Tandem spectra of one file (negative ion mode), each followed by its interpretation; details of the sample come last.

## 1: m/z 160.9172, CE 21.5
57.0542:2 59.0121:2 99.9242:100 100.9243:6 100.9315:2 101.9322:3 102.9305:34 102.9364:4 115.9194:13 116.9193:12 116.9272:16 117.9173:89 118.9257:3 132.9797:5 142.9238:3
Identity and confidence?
Likely inorganic or metal-containing ion. Estimated probability 0.80. The spectrum may be mixed. RT = 23.5 min

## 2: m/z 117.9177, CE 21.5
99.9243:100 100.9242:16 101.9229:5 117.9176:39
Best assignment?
Likely inorganic or metal-containing ion. A better scan would help confirm this. Estimated probability 0.78. The spectrum may be mixed. RT = 18.0 min

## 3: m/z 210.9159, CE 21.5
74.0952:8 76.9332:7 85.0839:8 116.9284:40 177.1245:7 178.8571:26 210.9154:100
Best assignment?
Likely inorganic or metal-containing ion. Estimated probability 0.65. RT = 11.4 min

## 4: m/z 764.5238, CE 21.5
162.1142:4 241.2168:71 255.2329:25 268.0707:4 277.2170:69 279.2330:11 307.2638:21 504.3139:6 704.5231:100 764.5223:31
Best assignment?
Composition C43H75NO8P-; not identified further. Estimated probability 0.92. RT = 12.7 min.
Peak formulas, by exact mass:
162.1142: C7H16NO3-
241.2168: C15H29O2-
255.2329: C16H31O2-
277.2170: C18H29O2-
279.2330: C18H31O2-
307.2638: C20H35O2-
764.5223: C43H75NO8P- (precursor)

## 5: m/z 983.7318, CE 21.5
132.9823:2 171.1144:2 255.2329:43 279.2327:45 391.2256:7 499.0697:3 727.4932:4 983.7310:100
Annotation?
Ion C56H104O11P-, likely [M-H]- of C56H105O11P; structure open. Likely class: Glycerophospholipids. Estimated probability 1.00. RT = 23.2 min.
Peak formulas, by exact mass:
255.2329: C16H31O2-
279.2327: C18H31O2-
391.2256: C19H36O6P-
727.4932: C40H72O9P-
983.7310: C56H104O11P- (precursor)
Structure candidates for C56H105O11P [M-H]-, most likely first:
CCCCCC=CCC=CCCCCCCCC(=O)OC(COC(=O)CCCCCCCCCCCCCCC)COP(=O)(O)OCC(CO)OC(=O)CCCCCCCCCCCCCCC (0.11)
CCCCCC=CCC=CCCCCCCCC(=O)OCC(COP(=O)(O)OCC(CO)OC(=O)CCCCCCCCCCCCCCC)OC(=O)CCCCCCCCCCCCCCC (0.09)
CCCCCC=CCC=CCCCCCCCC(=O)OC(COC(=O)CCCCCCCCCCCCCCC)COP(=O)(O)OCC(O)COC(=O)CCCCCCCCCCCCCCC (in silico) (0.07)
CCCCCC=CCC=CCCCCCCCC(=O)OC(COC(=O)CCCCCCCCCCCCC)COP(=O)(O)OCC(CO)OC(=O)CCCCCCCCCCCCCCCCC (0.03)
other (0.70)

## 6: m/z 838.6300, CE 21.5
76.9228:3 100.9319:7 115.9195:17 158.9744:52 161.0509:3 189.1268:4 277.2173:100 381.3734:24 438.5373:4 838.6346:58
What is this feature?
Ion C48H89NO8P-, likely [M-H]- of C48H90NO8P; structure open. Likely class: Glycerophospholipids. Estimated probability 0.81. RT = 22.2 min.
Peak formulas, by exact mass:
277.2173: C18H29O2-
381.3734: C25H49O2-
838.6346: C48H89NO8P- (precursor)

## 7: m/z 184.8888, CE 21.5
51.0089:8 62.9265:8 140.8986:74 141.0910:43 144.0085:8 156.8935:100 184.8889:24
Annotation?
Neutral losses: CO to 156.8935, CO2 to 140.8986. Formula: undetermined. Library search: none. RT = 17.2 min

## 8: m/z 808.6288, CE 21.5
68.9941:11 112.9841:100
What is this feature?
Ion formula probably C45H87NNaO9-. Another ion of the same compound would help confirm this. RT = 21.8 min

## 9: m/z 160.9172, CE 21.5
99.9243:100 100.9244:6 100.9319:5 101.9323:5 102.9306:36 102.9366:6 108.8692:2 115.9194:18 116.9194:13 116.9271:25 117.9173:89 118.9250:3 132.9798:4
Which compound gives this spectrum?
Likely inorganic or metal-containing ion. Estimated probability 0.80. The spectrum may be mixed. RT = 17.7 min

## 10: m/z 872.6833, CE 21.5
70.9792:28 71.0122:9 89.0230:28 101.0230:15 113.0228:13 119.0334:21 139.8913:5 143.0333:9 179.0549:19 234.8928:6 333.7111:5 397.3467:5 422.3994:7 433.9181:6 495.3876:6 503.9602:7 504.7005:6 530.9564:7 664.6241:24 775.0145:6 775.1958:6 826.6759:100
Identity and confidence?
Composition C49H94NO11-; not identified further. RT = 19.9 min

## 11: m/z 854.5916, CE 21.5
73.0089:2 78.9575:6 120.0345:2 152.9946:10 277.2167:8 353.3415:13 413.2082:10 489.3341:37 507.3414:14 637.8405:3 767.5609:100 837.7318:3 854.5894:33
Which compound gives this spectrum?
Composition C47H85NO10P-; not identified further. RT = 18.3 min

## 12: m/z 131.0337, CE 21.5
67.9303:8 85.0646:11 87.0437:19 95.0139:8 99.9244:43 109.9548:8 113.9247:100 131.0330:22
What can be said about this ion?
Formula: undetermined. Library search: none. The spectrum may be mixed. RT = 20.5 min

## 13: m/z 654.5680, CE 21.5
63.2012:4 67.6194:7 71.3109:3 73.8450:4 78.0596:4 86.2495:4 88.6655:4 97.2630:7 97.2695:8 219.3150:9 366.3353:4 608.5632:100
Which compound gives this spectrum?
Composition C39H76NO6-; not identified further. Estimated probability 0.94. RT = 16.9 min.
Peak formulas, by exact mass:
608.5632: C38H74NO4- (loss of CH2O2)

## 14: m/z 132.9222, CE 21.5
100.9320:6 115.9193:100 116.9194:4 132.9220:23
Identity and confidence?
Likely inorganic or metal-containing ion. A better scan would help confirm this. Estimated probability 0.78. RT = 19.5 min

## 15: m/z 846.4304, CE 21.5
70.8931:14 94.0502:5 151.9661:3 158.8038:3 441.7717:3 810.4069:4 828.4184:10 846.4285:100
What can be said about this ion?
Neutral losses: H2O to 828.4184, 2 H2O to 810.4069. Formula: undetermined. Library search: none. RT = 12.2 min

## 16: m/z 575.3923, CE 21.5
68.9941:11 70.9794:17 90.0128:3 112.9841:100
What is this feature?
Composition C32H54F3O5-; not identified further. Another ion of the same compound would help confirm this. RT = 17.3 min

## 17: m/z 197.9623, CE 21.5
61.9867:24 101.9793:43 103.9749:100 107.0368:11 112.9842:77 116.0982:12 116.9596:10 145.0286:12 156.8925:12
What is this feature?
Likely inorganic or metal-containing ion. Estimated probability 0.80. RT = 23.7 min

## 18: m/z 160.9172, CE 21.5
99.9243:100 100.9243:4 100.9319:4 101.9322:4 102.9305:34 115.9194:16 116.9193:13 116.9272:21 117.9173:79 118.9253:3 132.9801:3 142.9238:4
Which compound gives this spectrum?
Likely inorganic or metal-containing ion. Estimated probability 0.80. The spectrum may be mixed. RT = 22.2 min

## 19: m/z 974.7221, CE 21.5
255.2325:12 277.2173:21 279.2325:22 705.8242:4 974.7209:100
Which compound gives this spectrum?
Ion C57H101NO9P-, likely [M-H]- of C57H102NO9P; structure open. Likely class: Glycerophospholipids. Estimated probability 0.96. RT = 20.2 min.
Peak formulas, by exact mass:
255.2325: C16H31O2-
277.2173: C18H29O2-
279.2325: C18H31O2-
974.7209: C57H101NO9P- (precursor)
Structure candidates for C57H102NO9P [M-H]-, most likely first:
CCC=CCC=CCC=CCCCCCCCC(=O)OC(COC(=O)CCCCCCCCCCCCCCC)COP(=O)(O)OCCNC(=O)CCCCCCCC=CCC=CCCCCC (0.30)
CCC=CCC=CCC=CCCCCCCCC(=O)OCC(COP(=O)(O)OCCNC(=O)CCCCCCCC=CCC=CCCCCC)OC(=O)CCCCCCCCCCCCCCC (0.10)
other (0.60)

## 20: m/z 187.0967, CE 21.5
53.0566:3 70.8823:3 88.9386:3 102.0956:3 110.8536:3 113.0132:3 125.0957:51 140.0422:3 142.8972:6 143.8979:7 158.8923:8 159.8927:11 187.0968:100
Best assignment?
Likely inorganic or metal-containing ion. A better scan would help confirm this. Estimated probability 0.78. RT = 20.3 min

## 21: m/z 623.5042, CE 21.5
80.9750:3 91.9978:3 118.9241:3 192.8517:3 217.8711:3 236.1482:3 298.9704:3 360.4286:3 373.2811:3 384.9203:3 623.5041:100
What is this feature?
Likely inorganic or metal-containing ion. Estimated probability 0.65. RT = 15.3 min

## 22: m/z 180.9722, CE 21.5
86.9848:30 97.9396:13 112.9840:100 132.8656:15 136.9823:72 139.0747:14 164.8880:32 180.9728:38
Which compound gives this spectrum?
Likely inorganic or metal-containing ion. Estimated probability 0.80. RT = 16.1 min

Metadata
Sample origin: Solanum lycopersicum
Instrument: Thermo Q Exactive Plus Orbitrap
This injection: extract: isopropanol/chloroform/methanol lipid extraction; method: C30 reversed phase, negative mode; material: roots; strain: Moneymaker; treatment: control (no waterlogging); chromatography: Reversed phase; Thermo Accucore C30 (150 x 2.1mm,2.6um)
Project: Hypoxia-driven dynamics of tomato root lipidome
